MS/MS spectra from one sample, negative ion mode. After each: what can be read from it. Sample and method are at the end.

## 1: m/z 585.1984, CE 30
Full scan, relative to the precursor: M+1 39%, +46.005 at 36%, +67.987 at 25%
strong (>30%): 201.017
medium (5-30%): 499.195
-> Best ion formula, uncertain: C28H34NaO12-. This ion alone may not settle the call. RT = 287 s.
Peaks: 201.017: C9H6NaO4-

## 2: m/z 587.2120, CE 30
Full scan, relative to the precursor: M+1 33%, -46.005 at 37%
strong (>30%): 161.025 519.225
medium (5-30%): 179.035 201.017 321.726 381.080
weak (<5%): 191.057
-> Best ion formula, uncertain: C28H36NaO12-. This ion alone may not settle the call. RT = 283 s.
Peaks: 161.025: C9H5O3-; 179.035: C9H7O4-; 191.057: C7H11O6-; 201.017: C9H6NaO4-; 519.225: C27H35O10- (CHNaO2 lost)

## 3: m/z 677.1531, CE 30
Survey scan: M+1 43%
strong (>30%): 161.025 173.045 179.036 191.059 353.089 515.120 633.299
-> Likely 3,4,5-tricaffeoylquinic acid, O=C(C=Cc1ccc(O)c(O)c1)OC1CC(O)(C(=O)O)CC(OC(=O)C=Cc2ccc(O)c(O)c2)C1OC(=O)C=Cc1ccc(O)c(O)c1 or a close isomer (C34H30O15, [M-H]-). RT = 271 s.
Peaks: 161.025: C9H5O3-; 173.045: C7H9O5-; 353.089: C16H17O9-; 515.120: C25H23O12-
Ranked candidates for C34H30O15 [M-H]-: 3,4,5-tricaffeoylquinic acid, O=C(C=Cc1ccc(O)c(O)c1)OC1CC(O)(C(=O)O)CC(OC(=O)C=Cc2ccc(O)c(O)c2)C1OC(=O)C=Cc1ccc(O)c(O)c1: 0.41; 1,3,5-Tricaffeoylquinic acid, O=C(C=Cc1ccc(O)c(O)c1)OC1CC(OC(=O)C=Cc2ccc(O)c(O)c2)(C(=O)O)CC(OC(=O)C=Cc2ccc(O)c(O)c2)C1O: 0.10; O=C(C=Cc1ccc(O)c(O)c1)OC1CC(OC(=O)C=Cc2ccc(O)c(O)c2)(C(=O)O)CC(O)C1OC(=O)C=Cc1ccc(O)c(O)c1: 0.05; O=C(C=Cc1ccc(O)c(O)c1)OC1CCC(O)(C(=O)O)C(OC(=O)C=Cc2ccc(O)c(O)c2)C1OC(=O)C=Cc1ccc(O)c(O)c1: 0.05; O=C(C=Cc1ccc(O)c(O)c1)OC(=O)C1(O)CC(OC(=O)C=Cc2ccc(O)c(O)c2)C(O)C(OC(=O)C=Cc2ccc(O)c(O)c2)C1: 0.04; none of these: 0.35

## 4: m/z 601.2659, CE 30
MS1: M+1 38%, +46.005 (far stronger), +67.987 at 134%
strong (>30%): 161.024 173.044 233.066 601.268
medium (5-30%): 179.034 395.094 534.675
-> Best ion formula, uncertain: C32H41O11-. This ion alone may not settle the call. RT = 278 s.
Peaks: 161.024: C9H5O3-; 179.034: C9H7O4-; 233.066: C9H13O7-; 601.268: precursor

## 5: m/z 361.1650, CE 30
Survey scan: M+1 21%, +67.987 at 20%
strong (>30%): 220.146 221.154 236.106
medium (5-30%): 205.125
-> Best ion formula, uncertain: C18H26NaO6-. This ion alone may not settle the call. RT = 295 s.
Peaks: 220.146: C14H20O2-•; 221.154: C14H21O2-; 236.106: C13H16O4-•

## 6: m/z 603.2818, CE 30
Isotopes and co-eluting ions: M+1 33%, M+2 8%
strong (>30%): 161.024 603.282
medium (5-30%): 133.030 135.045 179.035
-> Best ion formula, uncertain: C32H43O11-. RT = 281 s.
Peaks: 133.030: C8H5O2-; 135.045: C8H7O2-; 161.024: C9H5O3-; 179.035: C9H7O4-; 603.282: precursor

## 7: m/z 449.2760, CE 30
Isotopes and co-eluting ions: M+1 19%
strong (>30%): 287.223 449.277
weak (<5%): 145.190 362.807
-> Likely formula C22H42O9 ([M-H]-, ion C22H41O9-). RT = 271 s.
Peaks: 287.223: C16H31O4-; 449.277: precursor
Ranked candidates for C22H42O9 [M-H]-: O=C(O)CCCCCCC(O)CCCCCCCCOC1OC(CO)C(O)C(O)C1O (in silico): 0.10; O=C(O)CCCCCCCC(O)CCCCCCCOC1OC(CO)C(O)C(O)C1O (in silico): 0.03; none of these: 0.87

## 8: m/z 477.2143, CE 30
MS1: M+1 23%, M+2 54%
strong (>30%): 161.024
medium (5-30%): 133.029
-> Likely formula C25H34O9 ([M-H]-, ion C25H33O9-). RT = 282 s.
Peaks: 133.029: C8H5O2-; 161.024: C9H5O3-

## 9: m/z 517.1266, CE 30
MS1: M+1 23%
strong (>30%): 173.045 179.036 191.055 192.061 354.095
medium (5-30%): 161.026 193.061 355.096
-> Tentatively 3,4-di-O-caffeoylquinic acid, O=C(C=Cc1ccc(O)c(O)c1)OC1CC(O)(C(=O)O)CC(O)C1OC(=O)C=Cc1ccc(O)c(O)c1 (C25H24O12, [M-H]-). What was isolated is the M+2 isotope of that ion. RT = 273 s

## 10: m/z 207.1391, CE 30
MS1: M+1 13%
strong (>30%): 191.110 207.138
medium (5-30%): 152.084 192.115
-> Likely formula C13H20O2 ([M-H]-, ion C13H19O2-). RT = 285 s.
Peaks: 152.084: C9H12O2-•; 192.115: C12H16O2-•; 207.138: precursor
Ranked candidates for C13H20O2 [M-H]-: 3-methyl-4,5-di(propan-2-yl)benzene-1,2-diol, Cc1c(O)c(O)cc(C(C)C)c1C(C)C: 0.26; 3-cyclohexyl-2-hydroxy-4,4-dimethylcyclopent-2-en-1-one, CC1(C)CC(=O)C(O)=C1C1CCCCC1: 0.08; none of these: 0.66

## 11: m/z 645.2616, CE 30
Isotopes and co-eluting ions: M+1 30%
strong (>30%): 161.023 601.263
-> Best ion formula, uncertain: C33H41O13-. RT = 295 s.
Peaks: 601.263: C32H41O11- (CO2 lost)

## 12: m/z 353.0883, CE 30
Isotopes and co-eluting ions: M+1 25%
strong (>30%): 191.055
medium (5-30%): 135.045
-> The ion is C16H17O9-. May be an in-source fragment. RT = 296 s.
Peaks: 135.045: C8H7O2-; 191.055: C7H11O6-

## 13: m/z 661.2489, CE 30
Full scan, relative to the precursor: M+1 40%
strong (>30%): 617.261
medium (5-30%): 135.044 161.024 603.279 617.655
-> Best ion formula, uncertain: C33H41O14-. RT = 276 s.
Peaks: 135.044: C8H7O2-; 161.024: C9H5O3-; 617.261: C32H41O12- (CO2 lost)

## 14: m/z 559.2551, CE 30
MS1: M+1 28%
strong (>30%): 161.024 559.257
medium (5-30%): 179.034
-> Best ion formula, uncertain: C30H39O10-. RT = 282 s.
Peaks: 161.024: C9H5O3-; 179.034: C9H7O4-; 559.257: precursor

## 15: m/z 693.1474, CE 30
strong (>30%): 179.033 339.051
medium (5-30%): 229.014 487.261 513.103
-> Likely formula C34H30O16 ([M-H]-, ion C34H29O16-). A better scan would help confirm this. RT = 274 s.
Peaks: 339.051: C18H11O7-; 513.103: C25H21O12-

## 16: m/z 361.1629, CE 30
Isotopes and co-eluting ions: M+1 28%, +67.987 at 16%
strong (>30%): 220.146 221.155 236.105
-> Best ion formula, uncertain: C18H26NaO6-. This ion alone may not settle the call. RT = 292 s.
Peaks: 220.146: C14H20O2-•; 221.155: C14H21O2-; 236.105: C13H16O4-•

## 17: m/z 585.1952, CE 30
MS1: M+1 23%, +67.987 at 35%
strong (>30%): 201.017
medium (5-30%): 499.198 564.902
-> Likely formula C28H36O12 ([M+Na-2H]-, ion C28H34NaO12-). This ion alone may not settle the call. RT = 282 s.
Peaks: 201.017: C9H6NaO4-; 499.198: C27H31O9- (CH3NaO3 lost)

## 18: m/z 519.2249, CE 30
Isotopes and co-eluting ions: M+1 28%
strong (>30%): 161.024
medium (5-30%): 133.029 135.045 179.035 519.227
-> Best ion formula, uncertain: C27H35O10-. RT = 290 s.
Peaks: 133.029: C8H5O2-; 135.045: C8H7O2-; 161.024: C9H5O3-; 179.035: C9H7O4-; 519.227: precursor

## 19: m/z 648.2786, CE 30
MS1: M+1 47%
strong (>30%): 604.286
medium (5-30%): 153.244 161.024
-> Best ion formula, uncertain: C33H43O13-. What was isolated is the M+1 isotope of that ion. RT = 296 s

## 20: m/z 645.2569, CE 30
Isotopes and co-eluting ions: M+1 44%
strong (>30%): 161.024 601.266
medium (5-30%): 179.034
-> Best ion formula, uncertain: C33H41O13-. RT = 287 s.
Peaks: 161.024: C9H5O3-; 179.034: C9H7O4-; 601.266: C32H41O11- (CO2 lost)

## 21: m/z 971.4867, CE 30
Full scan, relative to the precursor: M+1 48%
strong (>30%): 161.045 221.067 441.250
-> Best ion formula, uncertain: C48H75O20-. A better scan would help confirm this. RT = 298 s.
Peaks: 161.045: C6H9O5-; 221.067: C8H13O7-; 441.250: C23H37O8-
Ranked candidates for C47H74O18 [M+HCOO]-: Purpurea glycoside A, CC1OC(OC2C(C)OC(OC3CCC4(C)C(CCC5C4CCC4(C)C(C6=CC(=O)OC6)CCC54O)C3)CC2OC2CC(OC3OC(CO)C(O)C(O)C3O)C(O)C(C)O2)CC(O)C1O: 0.26; none of these: 0.74

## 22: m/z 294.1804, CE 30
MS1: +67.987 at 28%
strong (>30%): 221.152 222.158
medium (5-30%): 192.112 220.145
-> Best ion formula, uncertain: C17H25O4-. What was isolated is the M+1 isotope of that ion. RT = 296 s

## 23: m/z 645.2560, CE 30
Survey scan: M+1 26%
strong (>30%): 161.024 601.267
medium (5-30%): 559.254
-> Best ion formula, uncertain: C33H41O13-. RT = 277 s.
Peaks: 161.024: C9H5O3-; 559.254: C30H39O10- (C3H2O3 lost); 601.267: C32H41O11- (CO2 lost)

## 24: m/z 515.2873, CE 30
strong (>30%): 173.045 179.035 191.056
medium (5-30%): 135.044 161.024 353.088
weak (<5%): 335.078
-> Formula candidates: C26H43O10- (score 0.79, explains 83%). The first would be C26H44O10 as [M-H]-. If C26H43O10-: peaks explained: 191.056 C7H11O6-, 179.035 C9H7O4-, 173.045 C7H9O5-, 161.024 C9H5O3-, 135.044 C8H7O2-. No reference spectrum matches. The spectrum may be mixed. RT = 292 s

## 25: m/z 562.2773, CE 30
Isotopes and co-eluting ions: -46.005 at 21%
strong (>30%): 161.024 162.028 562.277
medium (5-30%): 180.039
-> The ion is C30H41O10-. What was isolated is the M+1 isotope of that ion. RT = 282 s

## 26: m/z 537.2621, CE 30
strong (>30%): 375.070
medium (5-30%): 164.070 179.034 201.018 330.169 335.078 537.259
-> Best ion formula, uncertain: C30H37N2O7-. A better scan would help confirm this. Some main peaks are unassigned, so the spectrum may be mixed. The spectrum may be mixed. RT = 291 s

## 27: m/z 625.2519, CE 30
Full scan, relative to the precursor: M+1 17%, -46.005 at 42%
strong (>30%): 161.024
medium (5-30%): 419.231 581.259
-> Best ion formula, uncertain: C30H41O14-. RT = 280 s.
Peaks: 161.024: C9H5O3-; 581.259: C29H41O12- (CO2 lost)

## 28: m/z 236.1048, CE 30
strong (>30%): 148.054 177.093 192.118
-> Best ion formula, uncertain: C11H14N3O3-. A better scan would help confirm this. RT = 292 s

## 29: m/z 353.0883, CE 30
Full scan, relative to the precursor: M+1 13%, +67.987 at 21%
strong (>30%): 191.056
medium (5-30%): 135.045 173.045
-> The ion is C16H17O9-. Likely class: Organooxygen compounds. May be an in-source fragment. RT = 275 s.
Peaks: 135.045: C8H7O2-; 173.045: C7H9O5-; 191.056: C7H11O6-

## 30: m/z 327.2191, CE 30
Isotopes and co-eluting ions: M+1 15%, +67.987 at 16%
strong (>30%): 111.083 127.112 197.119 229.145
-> A weak lead: FA 18:2;O3, C18H32O5, [M-H]-. A better scan would help confirm this. RT = 279 s.
Peaks: 127.112: C8H15O-; 197.119: C11H17O3-; 229.145: C12H21O4- (C6H10O lost)

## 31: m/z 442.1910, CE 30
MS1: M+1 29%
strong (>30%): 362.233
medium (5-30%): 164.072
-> Likely formula C21H33NO7S ([M-H]-, ion C21H32NO7S-). RT = 294 s.
Peaks: 164.072: C9H10NO2-; 362.233: C21H32NO4- (SO3 lost)
Ranked candidates for C21H33NO7S [M-H]-: O=C(CCCCCCCCCCCOS(=O)(=O)O)NC(Cc1ccccc1)C(=O)O (in silico): 0.21; none of these: 0.79

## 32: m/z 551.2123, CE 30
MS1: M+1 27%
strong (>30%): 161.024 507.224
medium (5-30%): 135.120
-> Best ion formula, uncertain: C27H35O12-. A better scan would help confirm this. RT = 291 s.
Peaks: 161.024: C9H5O3-; 507.224: C26H35O10- (CO2 lost)

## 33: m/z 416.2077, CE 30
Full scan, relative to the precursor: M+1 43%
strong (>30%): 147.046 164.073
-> Best ion formula, uncertain: C23H30NO6-. A better scan would help confirm this. Some main peaks are unassigned, so the spectrum may be mixed. RT = 275 s

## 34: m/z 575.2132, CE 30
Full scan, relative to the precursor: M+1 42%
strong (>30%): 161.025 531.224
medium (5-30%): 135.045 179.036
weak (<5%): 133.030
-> Best ion formula, uncertain: C29H35O12-. This ion alone may not settle the call. RT = 286 s.
Peaks: 133.030: C8H5O2-; 135.045: C8H7O2-; 161.025: C9H5O3-; 179.036: C9H7O4-; 531.224: C28H35O10- (CO2 lost)

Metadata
Source: Ipomoea batatas
Mass spectrometer: Shimadzu LCMS-9030
Run details: extract: 80% methanol; material: leaves; method: reversed-phase C18, negative mode, Shimadzu LCMS-9030 qTOF; strain: Jane; chromatography: Reversed phase; Shim pack Velox C18 (100 x 2.1 mm, 2.7 um)
Study: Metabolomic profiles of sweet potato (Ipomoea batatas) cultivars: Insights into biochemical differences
